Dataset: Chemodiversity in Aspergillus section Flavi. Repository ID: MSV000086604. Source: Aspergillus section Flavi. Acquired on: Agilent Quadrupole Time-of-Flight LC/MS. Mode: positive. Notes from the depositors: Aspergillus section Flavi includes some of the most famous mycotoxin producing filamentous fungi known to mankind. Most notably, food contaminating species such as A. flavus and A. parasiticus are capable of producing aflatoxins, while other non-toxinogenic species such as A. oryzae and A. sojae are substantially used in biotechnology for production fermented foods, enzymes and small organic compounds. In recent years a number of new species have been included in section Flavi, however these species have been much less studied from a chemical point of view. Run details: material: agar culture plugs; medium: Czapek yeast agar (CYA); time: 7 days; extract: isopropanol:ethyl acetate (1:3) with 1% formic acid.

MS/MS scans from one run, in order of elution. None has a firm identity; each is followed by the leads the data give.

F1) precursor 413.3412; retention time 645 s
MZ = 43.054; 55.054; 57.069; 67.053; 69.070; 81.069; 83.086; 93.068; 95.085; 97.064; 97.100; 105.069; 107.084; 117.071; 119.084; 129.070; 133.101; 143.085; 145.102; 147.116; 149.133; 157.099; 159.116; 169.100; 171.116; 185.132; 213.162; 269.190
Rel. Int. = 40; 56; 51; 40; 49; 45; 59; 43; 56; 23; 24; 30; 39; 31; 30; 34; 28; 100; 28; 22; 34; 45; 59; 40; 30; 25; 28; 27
ion = C3H7+; C4H7+; C4H9+; C5H7+; C5H9+; C6H9+; C6H11+; -; C7H11+; C6H9O+; -; C8H9+; -; -; C9H11+; C10H9+; C10H13+; C11H11+; C11H13+; C11H15+; C11H17+; -; C12H15+; C13H13+; C13H15+; C14H17+; -; C19H25O+
Call: Tentative composition C28H45O2+. Likely class: Steroids and steroid derivatives.
Candidates, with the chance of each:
- 1alpha-hydroxyvitamin D2, C=C1C(=CC=C2CCCC3(C)C2CCC3C(C)C=CC(C)C(C)C)CC(O)CC1O as [M+H]+, p=0.46
- C=C(CCC(C)C1C(O)CC2C3C(O)C=C4CC(O)CCC4(C)C3CCC21C)C(C)C as [M+H-H2O]+, p=0.04
- not listed, p=0.50

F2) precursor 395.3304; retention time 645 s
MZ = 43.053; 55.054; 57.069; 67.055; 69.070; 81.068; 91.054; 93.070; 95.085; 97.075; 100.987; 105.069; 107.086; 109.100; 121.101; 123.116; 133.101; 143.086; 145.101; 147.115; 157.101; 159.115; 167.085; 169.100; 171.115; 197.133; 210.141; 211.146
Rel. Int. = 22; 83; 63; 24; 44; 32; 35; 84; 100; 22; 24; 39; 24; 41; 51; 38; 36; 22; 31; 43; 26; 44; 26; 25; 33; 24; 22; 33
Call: Tentative formulas, best first: C28H43O+ (72% of fragment height). If C28H43O+: assigned ions: 169.100 C13H13+, 167.085 C13H11+, 157.101 C12H13+, 145.101 C11H13+, 143.086 C11H11+, 133.101 C10H13+, 123.116 C9H15+, 121.101 C9H13+, 109.100 C8H13+, 107.086 C8H11+, 95.085 C7H11+, 93.070 C7H9+, 91.054 C7H7+, 69.070 C5H9+, 67.055 C5H7+, 57.069 C4H9+, 55.054 C4H7+, 43.053 C3H7+.

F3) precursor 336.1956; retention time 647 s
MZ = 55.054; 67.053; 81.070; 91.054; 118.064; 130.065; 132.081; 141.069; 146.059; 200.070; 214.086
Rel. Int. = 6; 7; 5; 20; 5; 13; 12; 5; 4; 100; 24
ion = C4H7+; C5H7+; C6H9+; C7H7+; C8H8N+; C9H8N+; C9H10N+; C11H9+; -; C12H10NO2+; C13H12NO2+
Call: Tentatively CC=CC1Oc2c(-c3ccccc3)c[nH]c(=O)c2C2C(C)CCCC12 or a related isomer (C22H25NO2, [M+H]+).
Candidates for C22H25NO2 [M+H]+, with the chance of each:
- CC=CC1Oc2c(-c3ccccc3)c[nH]c(=O)c2C2C(C)CCCC12, p=0.24
- CC1CCCC2C=CC(C)C3(C(=O)NC=C(c4ccccc4)C3=O)C12, p=0.13
- CC=CC1Oc2c(-c3ccccc3)c[nH]c(=O)c2C2CC(C)CCC12, p=0.03
- C=C1CC(C)CC2(C)C(C)Oc3c(-c4ccccc4)c[nH]c(=O)c3C12 (in silico), p=0.03
- not listed, p=0.57

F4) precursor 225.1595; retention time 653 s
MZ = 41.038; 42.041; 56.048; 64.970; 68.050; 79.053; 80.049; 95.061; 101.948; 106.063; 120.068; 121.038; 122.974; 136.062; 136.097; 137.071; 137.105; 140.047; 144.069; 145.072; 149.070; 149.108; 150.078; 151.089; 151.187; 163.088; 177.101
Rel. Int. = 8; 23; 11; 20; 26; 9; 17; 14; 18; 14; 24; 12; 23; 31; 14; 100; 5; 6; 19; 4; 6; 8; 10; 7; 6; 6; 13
ion = C3H5+; -; -; -; C4H6N+; -; C5H6N+; C5H7N2+; -; -; C7H8N2+•; -; -; C7H8N2O+•; -; C7H9N2O+; -; -; -; -; -; C9H13N2+; C8H10N2O+•; -; -; -; C10H13N2O+
Call: Tentative composition C12H21N2O2+.
Candidates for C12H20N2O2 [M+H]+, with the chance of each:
- Deoxyneo-beta-hydroxyaspergillic acid, CC(C)Cc1ncc(CC(C)(C)O)[nH]c1=O, p=0.11
- CC(C)Cc1ncc(CC(C)CO)[nH]c1=O (in silico), p=0.04
- CCC(C)c1ncc(C(C)C(C)O)[nH]c1=O (in silico), p=0.03
- not listed, p=0.82

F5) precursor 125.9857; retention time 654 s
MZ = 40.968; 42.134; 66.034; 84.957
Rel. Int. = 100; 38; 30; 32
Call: Likely inorganic or metal-containing ion. This scan alone may not settle the call.

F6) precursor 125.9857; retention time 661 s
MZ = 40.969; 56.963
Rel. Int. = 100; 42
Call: Likely inorganic or metal-containing ion. This scan alone may not settle the call.

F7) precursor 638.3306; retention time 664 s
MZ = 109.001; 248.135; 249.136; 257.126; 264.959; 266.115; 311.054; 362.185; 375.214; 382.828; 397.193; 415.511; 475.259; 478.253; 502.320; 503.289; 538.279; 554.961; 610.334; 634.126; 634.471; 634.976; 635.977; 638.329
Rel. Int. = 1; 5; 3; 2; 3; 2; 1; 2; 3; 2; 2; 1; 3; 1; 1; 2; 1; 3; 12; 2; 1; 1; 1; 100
ion = C2H2N2NaO2+; C8H18N5O4+; C15H18N2Na+; C13H18N2NaO2+; -; C15H17NNaO2+; -; -; -; -; -; -; -; -; C33H41N3Na+; -; -; -; C34H45N5NaO4+; -; -; -; -; C35H45N5NaO5+ (precursor)
Call: Tentative composition C35H45N5NaO5+. This ion alone may not settle the call.

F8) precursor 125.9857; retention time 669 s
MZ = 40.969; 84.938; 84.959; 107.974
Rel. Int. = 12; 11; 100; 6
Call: Likely inorganic or metal-containing ion. This scan alone may not settle the call.

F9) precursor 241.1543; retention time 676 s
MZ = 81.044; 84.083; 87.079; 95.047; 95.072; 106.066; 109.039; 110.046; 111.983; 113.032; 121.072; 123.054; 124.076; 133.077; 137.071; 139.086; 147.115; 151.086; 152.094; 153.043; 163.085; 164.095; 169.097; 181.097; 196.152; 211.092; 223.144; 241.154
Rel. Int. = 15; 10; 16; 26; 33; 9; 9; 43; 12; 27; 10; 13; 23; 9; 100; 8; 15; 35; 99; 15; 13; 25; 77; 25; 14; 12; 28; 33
ion = C4H5N2+; -; -; -; -; -; C5H5N2O+; -; -; -; -; -; C7H10NO+; -; C7H9N2O+; C7H11N2O+; -; C8H11N2O+; C8H12N2O+•; -; C9H11N2O+; -; C8H13N2O2+; C9H13N2O2+; -; -; C12H19N2O2+; C12H21N2O3+ (precursor)
Call: C12H21N2O3+; most likely C12H20N2O3 as [M+H]+. No structure assigned.
Candidates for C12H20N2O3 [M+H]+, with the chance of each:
- Neohydroxyaspergillic Acid, CC(C)Cc1ncc(C(O)C(C)C)n(O)c1=O, p=0.19
- CCC(C)(O)c1cnc(CC(C)C)c(=O)n1O, p=0.16
- not listed, p=0.65

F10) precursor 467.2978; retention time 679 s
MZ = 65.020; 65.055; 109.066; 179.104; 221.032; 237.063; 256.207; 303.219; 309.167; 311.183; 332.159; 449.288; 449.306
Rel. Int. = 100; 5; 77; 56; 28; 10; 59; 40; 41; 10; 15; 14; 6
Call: Ion formula C24H44NaO7+; adduct and structure open. This ion alone may not settle the call.

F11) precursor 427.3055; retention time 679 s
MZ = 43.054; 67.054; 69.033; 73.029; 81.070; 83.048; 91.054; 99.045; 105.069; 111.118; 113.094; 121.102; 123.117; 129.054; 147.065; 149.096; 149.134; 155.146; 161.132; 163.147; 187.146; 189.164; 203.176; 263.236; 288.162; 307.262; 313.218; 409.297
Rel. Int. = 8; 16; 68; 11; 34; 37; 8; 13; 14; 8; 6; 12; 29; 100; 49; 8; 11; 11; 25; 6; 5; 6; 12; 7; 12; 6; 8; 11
ion = C3H7+; C5H7+; C4H5O+; C3H5O2+; C6H9+; C5H7O+; C7H7+; -; -; -; -; C9H13+; C9H15+; C6H9O3+; C6H11O4+; C10H13O+; -; -; C12H17+; C12H19+; -; C14H21+; -; C18H31O+; -; C20H35O2+; -; -
Call: Tentative composition C24H43O6+.

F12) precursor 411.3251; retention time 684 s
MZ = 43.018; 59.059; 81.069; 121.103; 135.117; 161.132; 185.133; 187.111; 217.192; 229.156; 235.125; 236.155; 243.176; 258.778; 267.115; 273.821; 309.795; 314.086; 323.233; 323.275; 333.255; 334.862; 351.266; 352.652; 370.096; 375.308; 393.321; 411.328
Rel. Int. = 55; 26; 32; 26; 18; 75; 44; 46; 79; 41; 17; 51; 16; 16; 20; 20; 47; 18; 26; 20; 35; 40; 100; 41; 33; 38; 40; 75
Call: By mass alone: 161.132 C12H17+, 135.117 C10H15+, 81.069 C6H9+, 43.018 C2H3O+.

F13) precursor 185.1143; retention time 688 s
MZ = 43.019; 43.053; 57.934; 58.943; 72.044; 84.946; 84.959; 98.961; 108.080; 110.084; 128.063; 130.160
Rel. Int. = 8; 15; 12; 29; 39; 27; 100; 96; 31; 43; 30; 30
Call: Likely inorganic or metal-containing ion. This scan alone may not settle the call.

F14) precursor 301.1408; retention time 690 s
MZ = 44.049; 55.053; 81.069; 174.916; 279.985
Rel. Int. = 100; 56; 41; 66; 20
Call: Tentative composition C16H22NaO4+. This scan alone may not settle the call. Much of the strong signal is not assigned to this ion.

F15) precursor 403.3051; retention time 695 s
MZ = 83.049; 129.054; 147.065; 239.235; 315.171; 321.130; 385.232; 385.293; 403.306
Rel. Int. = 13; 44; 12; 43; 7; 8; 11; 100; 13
ion = C5H7O+; C6H9O3+; C6H11O4+; -; -; -; -; C22H41O5+; C22H43O6+ (precursor)
Call: Tentatively Span 40, CCCCCCCCCCCCCCCC(=O)OCC(O)C1OCC(O)C1O or a related isomer (C22H42O6, [M+H]+). This scan alone may not settle the call.
Candidates, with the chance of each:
- Span 40, CCCCCCCCCCCCCCCC(=O)OCC(O)C1OCC(O)C1O as [M+H]+, p=0.52
- 2,3,4,5,6-pentahydroxyhexyl hexadecanoate, CCCCCCCCCCCCCCCC(=O)OCC(O)C(O)C(O)C(O)CO as [M+H-H2O]+, p=0.05
- not listed, p=0.43
